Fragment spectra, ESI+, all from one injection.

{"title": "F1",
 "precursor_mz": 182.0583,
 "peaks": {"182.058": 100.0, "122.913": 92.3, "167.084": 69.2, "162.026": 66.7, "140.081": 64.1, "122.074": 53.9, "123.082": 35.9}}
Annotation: Tentative composition C7H13KNO2+. Another ion of the same compound would help confirm this. Much of the strong signal is not assigned to this ion. Elutes at 0.7 min. CE 15.

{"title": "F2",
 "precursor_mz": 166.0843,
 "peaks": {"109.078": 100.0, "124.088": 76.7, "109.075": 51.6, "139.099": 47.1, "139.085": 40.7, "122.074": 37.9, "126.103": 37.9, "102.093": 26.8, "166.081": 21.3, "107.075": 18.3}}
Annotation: Tentative composition C7H13NNaO2+. This scan alone may not settle the call. Much of the strong signal is not assigned to this ion. Elutes at 0.7 min. CE 15.

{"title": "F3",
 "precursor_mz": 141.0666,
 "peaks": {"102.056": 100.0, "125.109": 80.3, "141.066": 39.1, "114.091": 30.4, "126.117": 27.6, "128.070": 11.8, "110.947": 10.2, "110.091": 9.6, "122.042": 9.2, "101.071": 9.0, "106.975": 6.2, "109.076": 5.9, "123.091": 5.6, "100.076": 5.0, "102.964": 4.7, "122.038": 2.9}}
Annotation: Composition C6H9N2O2+; not identified further. This scan alone may not settle the call. Much of the strong signal is not assigned to this ion. Elutes at 0.8 min. CE 15.

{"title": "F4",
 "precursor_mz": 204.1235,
 "peaks": {"144.103": [100.0, "C7H14NO2+"], "204.123": [52.0, "C9H18NO4+ precursor"], "130.067": 25.4, "100.077": [24.4, "C5H10NO+"], "126.093": [23.9, "C7H12NO+"], "158.130": 23.5, "145.050": [17.5, "C6H9O4+"], "144.006": 14.1, "110.059": [12.9, "C6H8NO+"], "171.989": 8.5, "127.091": 8.5, "186.115": 8.2, "170.851": 8.1, "129.079": 7.9, "104.050": [7.4, "C7H6N+"], "111.131": 7.3, "136.938": 7.0, "160.856": 6.3, "134.894": 6.2, "110.037": 6.0, "131.033": [5.9, "C5H7O4+"], "145.105": 5.9, "170.055": 5.9, "136.124": 5.6, "102.080": 5.5, "112.943": 5.4, "100.914": 5.2, "132.047": 5.1}}
Annotation: Tentative composition C9H18NO4+. Elutes at 0.8 min. CE 15.

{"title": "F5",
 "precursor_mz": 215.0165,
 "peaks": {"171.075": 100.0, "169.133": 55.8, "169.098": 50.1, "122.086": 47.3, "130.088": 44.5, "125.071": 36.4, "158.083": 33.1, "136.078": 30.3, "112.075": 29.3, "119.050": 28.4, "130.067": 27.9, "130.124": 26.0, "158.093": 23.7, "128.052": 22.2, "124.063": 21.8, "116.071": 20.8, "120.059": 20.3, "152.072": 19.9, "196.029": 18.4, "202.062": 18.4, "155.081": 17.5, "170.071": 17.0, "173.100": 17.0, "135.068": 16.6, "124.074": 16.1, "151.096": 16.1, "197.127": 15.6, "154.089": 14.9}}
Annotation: Tentative composition C6H8NaO7+. The call may need more than this one scan. Much of the strong signal is not assigned to this ion. Elutes at 0.8 min. CE 15.

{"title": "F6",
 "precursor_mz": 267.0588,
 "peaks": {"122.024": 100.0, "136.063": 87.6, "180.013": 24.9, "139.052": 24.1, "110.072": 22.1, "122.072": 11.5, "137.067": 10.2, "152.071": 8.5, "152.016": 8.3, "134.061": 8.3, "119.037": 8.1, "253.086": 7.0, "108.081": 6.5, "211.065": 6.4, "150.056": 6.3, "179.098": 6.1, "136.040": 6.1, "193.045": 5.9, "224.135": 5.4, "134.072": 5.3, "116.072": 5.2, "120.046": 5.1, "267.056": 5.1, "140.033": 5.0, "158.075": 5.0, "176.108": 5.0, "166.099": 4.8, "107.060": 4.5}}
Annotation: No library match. Tentative formulas, best first: C9H12N2NaO6+ (score 0.10, explains 72%). Small ions: 116.072 C5H10NO2+. Elutes at 0.8 min. CE 15.

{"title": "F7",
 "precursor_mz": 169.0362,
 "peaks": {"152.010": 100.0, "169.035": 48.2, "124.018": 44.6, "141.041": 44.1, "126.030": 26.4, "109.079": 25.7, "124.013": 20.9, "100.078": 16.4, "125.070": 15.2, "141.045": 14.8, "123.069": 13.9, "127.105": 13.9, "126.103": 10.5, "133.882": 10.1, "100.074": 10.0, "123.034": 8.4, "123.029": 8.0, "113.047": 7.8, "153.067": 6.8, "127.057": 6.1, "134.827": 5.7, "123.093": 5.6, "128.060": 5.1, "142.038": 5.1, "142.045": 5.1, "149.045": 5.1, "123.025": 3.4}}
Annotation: Tentatively Uric acid, O=c1[nH]c(=O)c2[nH]c(O)nc2[nH]1 (C5H4N4O3, [M+H]+). Elutes at 0.8 min. CE 15.

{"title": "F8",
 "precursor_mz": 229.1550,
 "peaks": {"229.154": [100.0, "C11H21N2O3+ precursor"], "142.087": [93.0, "C7H12NO2+"], "143.089": 9.4, "114.091": [7.5, "C6H12NO+"], "114.055": [5.7, "C5H8NO2+"], "188.103": 5.3, "116.073": 2.9, "155.073": 2.4, "184.074": 2.3, "143.074": 2.0, "156.084": 1.9, "196.060": 1.9, "120.045": 1.8, "157.089": 1.8, "132.103": 1.8, "129.947": 1.8, "146.105": 1.8, "115.058": 1.7, "144.094": 1.4, "166.068": 1.4, "117.058": 1.4, "154.063": 1.4, "139.090": 1.3, "124.072": 1.3, "128.957": 1.2, "212.114": 1.2, "105.058": 1.2, "135.863": 1.2}}
Annotation: Tentatively Tmap, CC(C(=O)N1CCCC1C(=O)[O-])[N+](C)(C)C (C11H21N2O3, [M]+). Elutes at 0.9 min. CE 15.
Possible structures (probability): Tmap, CC(C(=O)N1CCCC1C(=O)[O-])[N+](C)(C)C as [M]+, p=64%; C[N+](C)(C)CCC(=O)N1CCCC1C(=O)O as [M]+ (in silico), p=3%; none of these, p=33%

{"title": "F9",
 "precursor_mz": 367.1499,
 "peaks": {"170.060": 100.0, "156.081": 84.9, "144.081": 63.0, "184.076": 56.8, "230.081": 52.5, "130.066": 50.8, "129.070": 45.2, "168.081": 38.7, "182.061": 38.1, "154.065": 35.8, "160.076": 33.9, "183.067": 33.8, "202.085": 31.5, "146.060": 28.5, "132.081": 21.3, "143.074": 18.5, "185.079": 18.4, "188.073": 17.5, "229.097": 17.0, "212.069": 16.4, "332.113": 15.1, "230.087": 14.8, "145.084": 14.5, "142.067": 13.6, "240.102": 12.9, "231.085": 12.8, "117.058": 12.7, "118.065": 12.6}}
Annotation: The ion at 184.076 would be the monomer if this is a proton-bound dimer. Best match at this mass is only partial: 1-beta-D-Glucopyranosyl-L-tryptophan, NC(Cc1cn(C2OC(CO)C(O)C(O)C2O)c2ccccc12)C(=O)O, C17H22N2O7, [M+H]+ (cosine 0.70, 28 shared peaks). Tentative formulas, best first: C17H23N2O7+ (score 0.50, explains 97%). The first would be C17H22N2O7 as [M+H]+. If C17H23N2O7+: peaks explained: 332.113 C17H18NO6+, 240.102 C15H14NO2+, 230.081 C13H12NO3+, 229.097 C13H13N2O2+, 184.076 C12H10NO+, 182.061 C12H8NO+, 170.060 C11H8NO+, 168.081 C12H10N+, 160.076 C10H10NO+, 156.081 C11H10N+, 154.065 C11H8N+, 146.060 C9H8NO+, 144.081 C10H10N+, 132.081 C9H10N+, 130.066 C9H8N+, 129.070 C10H9+, 118.065 C8H8N+. Precursor loses H2O + NH3 to 332.113. Elutes at 0.9 min. CE 15.

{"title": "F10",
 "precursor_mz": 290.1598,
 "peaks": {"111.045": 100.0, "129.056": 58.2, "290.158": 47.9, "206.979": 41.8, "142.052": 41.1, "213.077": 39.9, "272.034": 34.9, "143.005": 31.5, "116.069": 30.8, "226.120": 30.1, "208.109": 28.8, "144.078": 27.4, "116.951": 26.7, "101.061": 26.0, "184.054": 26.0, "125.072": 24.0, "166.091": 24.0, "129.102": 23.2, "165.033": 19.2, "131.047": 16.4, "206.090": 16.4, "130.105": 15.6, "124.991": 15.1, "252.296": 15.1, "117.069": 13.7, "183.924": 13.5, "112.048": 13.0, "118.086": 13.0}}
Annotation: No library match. No formula scored well. Small ions: 118.086 C5H12NO2+, 111.045 C6H7O2+, 101.061 C5H9O2+. Elutes at 0.9 min. CE 15.

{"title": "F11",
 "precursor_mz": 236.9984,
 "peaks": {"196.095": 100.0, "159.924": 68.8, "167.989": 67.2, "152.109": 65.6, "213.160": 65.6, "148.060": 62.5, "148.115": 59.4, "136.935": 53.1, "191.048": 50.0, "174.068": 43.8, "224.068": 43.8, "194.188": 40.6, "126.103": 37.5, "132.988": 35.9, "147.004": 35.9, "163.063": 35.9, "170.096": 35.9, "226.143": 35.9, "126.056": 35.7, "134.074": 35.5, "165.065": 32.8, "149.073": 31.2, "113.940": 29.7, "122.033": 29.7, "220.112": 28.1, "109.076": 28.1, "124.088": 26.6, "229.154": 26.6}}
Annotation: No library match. No formula scored well. Elutes at 0.9 min. CE 15.

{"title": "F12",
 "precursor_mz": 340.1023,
 "peaks": {"164.071": [100.0, "C9H10NO2+"], "146.058": 17.3, "165.075": 15.2, "149.048": 12.6, "146.062": 9.1, "124.040": [8.1, "C6H6NO2+"], "121.029": [7.9, "C7H5O2+"], "110.072": 7.5, "110.028": 5.5, "118.060": 5.2, "121.054": 5.2, "136.078": 4.9, "325.106": 4.6, "166.073": 4.2, "158.025": 3.9, "203.997": 3.8, "243.975": 3.8, "311.083": 3.4, "226.124": 3.3, "156.014": 3.0, "136.935": 2.8, "138.062": 2.8, "193.905": 2.8, "243.137": 2.8, "166.049": 2.7, "112.064": 2.6, "165.925": 2.6, "208.073": 2.6}}
Annotation: Tentative composition C15H18NO8+. Elutes at 0.9 min. CE 15.

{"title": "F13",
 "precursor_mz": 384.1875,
 "peaks": {"110.072": [100.0, "C5H8N3+"], "252.072": [60.0, "C9H10N5O4+"], "156.077": [35.6, "C6H10N3O2+"], "188.056": 21.7, "164.080": 21.7, "162.077": 19.4, "234.061": 15.2, "162.081": 13.8, "207.091": [12.8, "C14H11N2+"], "122.072": [12.3, "C6H8N3+"], "253.076": 11.0, "225.098": [10.0, "C9H13N4O3+"], "119.060": [8.8, "C7H7N2+"], "136.061": 8.8, "191.081": [8.6, "C10H11N2O2+"], "192.050": [8.6, "C6H10NO6+"], "366.176": [7.6, "C16H24N5O5+"], "164.085": 7.3, "136.052": 6.7, "253.095": 6.2, "208.073": [6.1, "C9H10N3O3+"], "235.080": 5.9, "148.063": 5.7, "120.057": 5.1, "136.087": [4.9, "C7H10N3+"], "235.087": [4.7, "C15H11N2O+"], "162.068": 4.6, "190.061": 4.4}}
Annotation: Tentative composition C16H26N5O6+. Elutes at 0.9 min. CE 15.

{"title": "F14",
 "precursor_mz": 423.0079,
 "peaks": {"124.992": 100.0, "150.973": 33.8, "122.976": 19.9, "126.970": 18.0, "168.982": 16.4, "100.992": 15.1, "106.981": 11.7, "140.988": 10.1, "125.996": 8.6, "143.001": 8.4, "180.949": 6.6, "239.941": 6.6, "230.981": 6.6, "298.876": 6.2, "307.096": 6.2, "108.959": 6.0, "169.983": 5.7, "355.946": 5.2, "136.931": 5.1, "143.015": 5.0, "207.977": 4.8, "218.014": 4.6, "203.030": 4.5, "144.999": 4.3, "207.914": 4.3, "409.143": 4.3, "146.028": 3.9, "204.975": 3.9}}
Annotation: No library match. Tentative formulas, best first: C11H11N4O12S+ (score 0.09, explains 86%). Elutes at 0.9 min. CE 15.

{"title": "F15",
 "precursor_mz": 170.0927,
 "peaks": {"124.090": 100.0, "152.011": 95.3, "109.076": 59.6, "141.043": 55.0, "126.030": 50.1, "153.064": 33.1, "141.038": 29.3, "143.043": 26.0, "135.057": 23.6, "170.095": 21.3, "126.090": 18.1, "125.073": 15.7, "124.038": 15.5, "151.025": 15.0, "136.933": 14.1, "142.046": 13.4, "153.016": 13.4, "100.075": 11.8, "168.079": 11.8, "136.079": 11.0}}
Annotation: Tentative composition C7H12N3O2+. Much of the strong signal is not assigned to this ion. Elutes at 0.9 min. CE 15.

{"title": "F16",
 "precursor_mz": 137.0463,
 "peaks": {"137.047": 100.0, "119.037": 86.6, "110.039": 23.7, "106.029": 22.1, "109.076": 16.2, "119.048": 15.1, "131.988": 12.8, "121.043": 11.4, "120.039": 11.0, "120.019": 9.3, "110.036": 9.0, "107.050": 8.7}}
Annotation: Ion C5H5N4O+, likely [M+H]+ of C5H4N4O; structure open. Elutes at 1.0 min. CE 15.

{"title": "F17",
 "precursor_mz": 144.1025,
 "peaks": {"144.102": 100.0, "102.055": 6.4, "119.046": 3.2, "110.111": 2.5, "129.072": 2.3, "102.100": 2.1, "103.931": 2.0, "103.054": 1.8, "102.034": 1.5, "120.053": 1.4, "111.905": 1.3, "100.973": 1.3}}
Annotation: Tentative composition C7H14NO2+. This scan alone may not settle the call. Elutes at 1.0 min. CE 15.

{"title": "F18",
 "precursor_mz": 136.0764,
 "peaks": {"107.050": [100.0, "C7H7O+"], "122.024": 28.5, "122.039": 22.9, "136.074": 14.5, "118.063": 14.0, "122.977": 12.9, "103.007": 9.2, "119.101": 8.4}}
Annotation: Tentative composition C8H10NO+. Elutes at 1.0 min. CE 15.

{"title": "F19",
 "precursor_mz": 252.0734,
 "peaks": {"162.076": [100.0, "C7H8N5+"], "135.065": [59.1, "C6H7N4+"], "136.063": [34.3, "C5H6N5+"], "148.065": 33.7, "188.057": [28.5, "C8H6N5O+"], "160.065": 26.6, "163.079": 26.0, "162.081": 25.0, "193.012": 21.9, "188.052": 20.8, "206.119": 20.7, "234.065": 20.7, "188.027": 18.3, "192.051": [18.3, "C7H6N5O2+"], "150.935": 17.2, "136.071": 17.1, "121.051": 16.0, "151.898": 15.4, "130.063": 13.6, "135.096": 13.6, "136.088": [13.6, "C7H10N3+"], "204.066": 13.6, "138.056": [13.5, "C7H8NO2+"], "121.992": 13.5, "118.041": 13.0, "132.044": 13.0, "110.067": 11.8, "181.980": 11.8}}
Annotation: Tentatively 2-(9H-purin-6-ylamino)butanedioic acid, O=C(O)CC(Nc1ncnc2[nH]cnc12)C(=O)O (C9H9N5O4, [M+H]+). This scan alone may not settle the call. Elutes at 1.0 min. CE 15.
Possible structures for C9H9N5O4 [M+H]+ (probability): 2-(9H-purin-6-ylamino)butanedioic acid, O=C(O)CC(Nc1ncnc2[nH]cnc12)C(=O)O, p=54%; none of these, p=46%

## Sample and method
MS platform: Waters SYNAPT G2-S
